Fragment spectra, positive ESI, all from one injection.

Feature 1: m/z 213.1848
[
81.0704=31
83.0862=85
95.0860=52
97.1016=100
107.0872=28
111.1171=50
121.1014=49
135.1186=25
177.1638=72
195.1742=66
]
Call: [M+H]+ of C13H24O2; a weak lead is delta-Tridecalactone, CCCCCCCCC1CCCC(=O)O1 or something close to it. Likely class: Lactones. RT 320 s.
Fragment ions: m/z 81.0704 C6H9+ | m/z 83.0862 C6H11+ | m/z 95.0860 C7H11+ | m/z 97.1016 C7H13+ | m/z 111.1171 C8H15+ | m/z 177.1638 C13H21+ (loss of 2 H2O) | m/z 195.1742 C13H23O+ (loss of H2O)

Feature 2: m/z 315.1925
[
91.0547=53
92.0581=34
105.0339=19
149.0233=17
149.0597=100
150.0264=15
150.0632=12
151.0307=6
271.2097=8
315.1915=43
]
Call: Ion formula probably C18H28NaO3+. This ion alone may not settle the call. RT 323 s.
Fragment ions: m/z 91.0547 C7H7+ | m/z 105.0339 C7H5O+ | m/z 149.0597 C9H9O2+ | m/z 315.1915 precursor

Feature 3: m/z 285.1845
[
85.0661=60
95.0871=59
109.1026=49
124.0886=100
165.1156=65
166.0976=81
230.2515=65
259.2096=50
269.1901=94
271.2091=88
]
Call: Ion formula probably C19H25O2+. Possibly formed in the source. RT 314 s.

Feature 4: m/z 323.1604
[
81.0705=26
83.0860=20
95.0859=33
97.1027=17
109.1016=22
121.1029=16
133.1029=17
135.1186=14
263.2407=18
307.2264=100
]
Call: Small ions: 109.1016 C8H13+, 95.0859 C7H11+, 83.0860 C6H11+, 81.0705 C6H9+. No formula scored well. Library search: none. RT 321 s.

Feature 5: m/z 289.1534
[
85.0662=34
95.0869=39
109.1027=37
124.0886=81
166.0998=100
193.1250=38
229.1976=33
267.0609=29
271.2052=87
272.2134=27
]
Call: No formula scored well. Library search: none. RT 313 s.

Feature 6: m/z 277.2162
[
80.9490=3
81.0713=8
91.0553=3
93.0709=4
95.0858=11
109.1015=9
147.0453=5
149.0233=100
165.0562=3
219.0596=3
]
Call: Composition C18H29O2+; not identified further. This scan alone may not settle the call. Much of the strong signal is not assigned to this ion. RT 310 s.

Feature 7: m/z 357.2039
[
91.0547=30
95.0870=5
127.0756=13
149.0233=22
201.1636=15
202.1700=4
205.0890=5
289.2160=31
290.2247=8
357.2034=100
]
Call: Ion formula probably C20H30NaO4+. This ion alone may not settle the call. RT 322 s.
Fragment ions: m/z 91.0547 C7H7+ | m/z 127.0756 C7H11O2+ | m/z 149.0233 C8H5O3+ | m/z 201.1636 C15H21+ | m/z 290.2247 C19H30O2+• | m/z 357.2034 precursor

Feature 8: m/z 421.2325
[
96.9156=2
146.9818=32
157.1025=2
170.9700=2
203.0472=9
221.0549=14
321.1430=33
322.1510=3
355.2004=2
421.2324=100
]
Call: Ion C18H39NaO7P+, likely [M+Na]+ of C18H39O7P; structure open. Likely class: Organic phosphoric acids and derivatives. RT 321 s.
Fragment ions: m/z 146.9818 C2H5NaO4P+ | m/z 157.1025 C12H13+ | m/z 221.0549 C6H15NaO5P+ | m/z 421.2324 precursor
Candidates for C18H39O7P [M+Na]+, with the chance of each: Tri(butoxyethyl)phosphate, CCCCOCCOP(=O)(OCCOCCCC)OCCOCCCC: 0.17 | none of these: 0.83

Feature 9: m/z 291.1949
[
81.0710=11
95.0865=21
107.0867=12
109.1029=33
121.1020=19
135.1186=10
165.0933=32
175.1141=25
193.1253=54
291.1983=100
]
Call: Ion formula probably C18H27O3+. This scan alone may not settle the call. RT 312 s.

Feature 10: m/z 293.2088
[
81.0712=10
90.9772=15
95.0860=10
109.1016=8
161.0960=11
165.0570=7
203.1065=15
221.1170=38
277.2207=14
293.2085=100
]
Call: Ion formula probably C16H30NaO3+. This ion alone may not settle the call. RT 318 s.

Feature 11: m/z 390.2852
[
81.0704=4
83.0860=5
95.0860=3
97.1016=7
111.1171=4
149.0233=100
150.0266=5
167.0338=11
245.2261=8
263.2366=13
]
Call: Ion formula probably C20H40NO6+. This ion alone may not settle the call. RT 322 s.
Fragment ions: m/z 83.0860 C6H11+ | m/z 97.1016 C7H13+ | m/z 111.1171 C8H15+ | m/z 149.0233 C8H5O3+ | m/z 167.0338 C8H7O4+

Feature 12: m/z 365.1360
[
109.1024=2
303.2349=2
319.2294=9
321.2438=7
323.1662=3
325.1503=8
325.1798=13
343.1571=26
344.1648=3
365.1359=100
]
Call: Composition C20H22NaO5+; not identified further. This ion alone may not settle the call. RT 316 s.

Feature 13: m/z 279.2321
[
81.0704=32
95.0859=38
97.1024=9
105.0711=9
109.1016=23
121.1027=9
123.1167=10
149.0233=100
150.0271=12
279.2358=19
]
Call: Composition C18H31O2+; not identified further. This scan alone may not settle the call. RT 316 s.

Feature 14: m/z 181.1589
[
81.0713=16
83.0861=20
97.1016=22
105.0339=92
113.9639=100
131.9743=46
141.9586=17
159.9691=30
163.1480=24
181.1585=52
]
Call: Composition C12H21O+; not identified further. Much of the strong signal is not assigned to this ion. RT 309 s.

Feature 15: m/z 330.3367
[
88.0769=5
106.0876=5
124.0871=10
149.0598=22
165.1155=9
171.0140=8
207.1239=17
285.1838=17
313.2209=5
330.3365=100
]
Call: Ion formula probably C20H44NO2+. The call may need more than this one scan. RT 316 s.

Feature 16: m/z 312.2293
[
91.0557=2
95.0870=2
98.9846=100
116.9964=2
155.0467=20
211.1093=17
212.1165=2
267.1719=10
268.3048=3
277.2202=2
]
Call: Ion C16H35KNO2+, likely [M+K]+ of C16H35NO2; structure open. This ion alone may not settle the call. RT 313 s.
Fragment ions: m/z 98.9846 C2H4KO2+ | m/z 155.0467 C6H12KO2+ | m/z 267.1719 C14H28KO2+ (loss of C2H7N)

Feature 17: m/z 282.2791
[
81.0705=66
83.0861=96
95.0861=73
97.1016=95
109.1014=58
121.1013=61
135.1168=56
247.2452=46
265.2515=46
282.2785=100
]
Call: Small ions: 109.1014 C8H13+, 97.1016 C7H13+, 95.0861 C7H11+, 83.0861 C6H11+, 81.0705 C6H9+. No formula scored well. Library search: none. RT 316 s.

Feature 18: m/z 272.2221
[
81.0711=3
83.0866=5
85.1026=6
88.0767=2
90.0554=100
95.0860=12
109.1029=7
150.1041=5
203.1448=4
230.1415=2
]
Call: Ion C15H30NO3+, likely [M+H]+ of C15H29NO3; structure open. This scan alone may not settle the call. RT 309 s.
Fragment ions: m/z 83.0866 C6H11+ | m/z 90.0554 C3H8NO2+ | m/z 95.0860 C7H11+
Candidates for C15H29NO3 [M+H]+, with the chance of each: 2-(dodecanoylamino)propanoic acid, CCCCCCCCCCCC(=O)NC(C)C(=O)O: 0.18 | 3-(dodecanoylamino)propanoic acid, CCCCCCCCCCCC(=O)NCCC(=O)O: 0.10 | N-Dodecanoyl-N-methylglycine, CCCCCCCCCCCC(=O)N(C)CC(=O)O: 0.03 | none of these: 0.69

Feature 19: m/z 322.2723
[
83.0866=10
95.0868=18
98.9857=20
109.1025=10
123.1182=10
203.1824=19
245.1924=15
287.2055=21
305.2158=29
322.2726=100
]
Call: Small ions: 83.0866 C6H11+. No formula scored well. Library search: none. RT 318 s.

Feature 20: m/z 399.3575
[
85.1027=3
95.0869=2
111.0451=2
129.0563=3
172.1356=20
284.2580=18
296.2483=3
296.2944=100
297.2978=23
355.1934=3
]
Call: Composition C23H47N2O3+; not identified further. This scan alone may not settle the call. RT 310 s.

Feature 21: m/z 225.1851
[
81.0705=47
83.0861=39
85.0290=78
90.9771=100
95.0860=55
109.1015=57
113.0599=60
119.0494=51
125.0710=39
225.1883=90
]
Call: Small ions: 109.1015 C8H13+, 95.0860 C7H11+, 85.0290 C4H5O2+, 83.0861 C6H11+, 81.0705 C6H9+. No formula scored well. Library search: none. RT 320 s.

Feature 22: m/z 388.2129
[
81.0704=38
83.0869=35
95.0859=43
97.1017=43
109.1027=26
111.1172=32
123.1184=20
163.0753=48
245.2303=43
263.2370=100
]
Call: Composition C22H30NO5+; not identified further. This scan alone may not settle the call. RT 319 s.

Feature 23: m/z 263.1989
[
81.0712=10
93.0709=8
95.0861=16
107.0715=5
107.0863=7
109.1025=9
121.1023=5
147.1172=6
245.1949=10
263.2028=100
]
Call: Small ions: 95.0861 C7H11+. No formula scored well. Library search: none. RT 317 s.

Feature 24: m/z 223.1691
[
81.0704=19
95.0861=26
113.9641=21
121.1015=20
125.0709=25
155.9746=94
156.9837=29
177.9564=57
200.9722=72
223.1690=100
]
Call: Ion formula probably C14H23O2+. Much of the strong signal is not assigned to this ion. RT 308 s.

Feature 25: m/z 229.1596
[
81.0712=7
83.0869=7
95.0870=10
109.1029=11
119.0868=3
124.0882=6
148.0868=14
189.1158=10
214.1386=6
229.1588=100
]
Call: Composition C16H21O+; not identified further. Possibly formed in the source. RT 311 s.

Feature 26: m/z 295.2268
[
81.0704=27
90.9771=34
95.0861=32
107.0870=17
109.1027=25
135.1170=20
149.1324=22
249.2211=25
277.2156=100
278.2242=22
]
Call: Composition C18H31O3+; not identified further. This scan alone may not settle the call. RT 309 s.

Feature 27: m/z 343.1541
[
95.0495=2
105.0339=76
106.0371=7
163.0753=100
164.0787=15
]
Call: Tentatively Di(propylene glycol) dibenzoate, CC(COCC(C)OC(=O)c1ccccc1)OC(=O)c1ccccc1 (C20H22O5, [M+H]+). Likely class: Benzene and substituted derivatives. RT 320 s.
Fragment ions: m/z 105.0339 C7H5O+ | m/z 163.0753 C10H11O2+
Candidates for C20H22O5 [M+H]+, with the chance of each: Di(propylene glycol) dibenzoate, CC(COCC(C)OC(=O)c1ccccc1)OC(=O)c1ccccc1: 0.61 | 2-(2-benzoyloxypropoxy)propyl benzoate, CC(COC(=O)c1ccccc1)OCC(C)OC(=O)c1ccccc1: 0.11 | 3-(3-benzoyloxypropoxy)propyl benzoate, O=C(OCCCOCCCOC(=O)c1ccccc1)c1ccccc1: 0.10 | 2-(1-benzoyloxypropan-2-yloxy)propyl benzoate, CC(COC(=O)c1ccccc1)OC(C)COC(=O)c1ccccc1: 0.09 | none of these: 0.09

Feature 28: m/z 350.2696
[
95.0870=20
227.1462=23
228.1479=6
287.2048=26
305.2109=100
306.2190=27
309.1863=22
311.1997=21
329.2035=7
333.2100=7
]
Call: Composition C21H36NO3+; not identified further. This scan alone may not settle the call. RT 312 s.
Fragment ions: m/z 305.2109 C19H29O3+ (loss of C2H7N) | m/z 306.2190 C19H30O3+•

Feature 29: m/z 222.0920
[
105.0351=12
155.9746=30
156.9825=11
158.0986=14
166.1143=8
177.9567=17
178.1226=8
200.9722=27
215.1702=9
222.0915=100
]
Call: Likely iron adduct ion: FeC8H22O3+. RT 314 s.

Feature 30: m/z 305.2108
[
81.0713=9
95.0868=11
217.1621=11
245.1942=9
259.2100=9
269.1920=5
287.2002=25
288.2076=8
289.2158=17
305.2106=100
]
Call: Composition C19H29O3+; not identified further. RT 308 s.

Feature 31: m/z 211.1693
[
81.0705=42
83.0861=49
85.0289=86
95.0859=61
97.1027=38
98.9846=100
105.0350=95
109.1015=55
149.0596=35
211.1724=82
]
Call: Small ions: 109.1015 C8H13+, 95.0859 C7H11+, 85.0289 C4H5O2+, 83.0861 C6H11+, 81.0705 C6H9+. No formula scored well. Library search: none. RT 312 s.

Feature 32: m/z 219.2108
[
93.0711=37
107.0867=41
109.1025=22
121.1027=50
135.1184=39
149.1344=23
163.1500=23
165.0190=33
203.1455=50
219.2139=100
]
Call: Ion formula probably C16H27+. The call may need more than this one scan. RT 315 s.

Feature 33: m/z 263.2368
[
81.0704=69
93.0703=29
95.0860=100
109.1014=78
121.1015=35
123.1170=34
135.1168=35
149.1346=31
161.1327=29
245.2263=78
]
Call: Precursor loses H2O to 245.2263. Formula candidates: C18H31O+ (score 0.97, explains 72%). Assuming C18H31O+: main product ions: 245.2263 C18H29+, 161.1327 C12H17+, 135.1168 C10H15+, 123.1170 C9H15+, 121.1015 C9H13+, 109.1014 C8H13+, 95.0860 C7H11+, 93.0703 C7H9+, 81.0704 C6H9+. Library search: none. RT 319 s.

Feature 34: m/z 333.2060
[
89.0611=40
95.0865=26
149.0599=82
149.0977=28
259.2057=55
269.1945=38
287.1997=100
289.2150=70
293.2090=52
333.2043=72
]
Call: Precursor loses C2H2O3 to 259.2057. Small ions: 95.0865 C7H11+. No formula scored well. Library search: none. RT 315 s.

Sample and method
Source given for the study: environmental samples
Mass spectrometer: Q-Exactive
Preparation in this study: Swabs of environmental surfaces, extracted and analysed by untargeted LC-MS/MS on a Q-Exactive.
Material: environmental swab
Setting: human habitat
Dataset: MS Human Habitat Group 2
MassIVE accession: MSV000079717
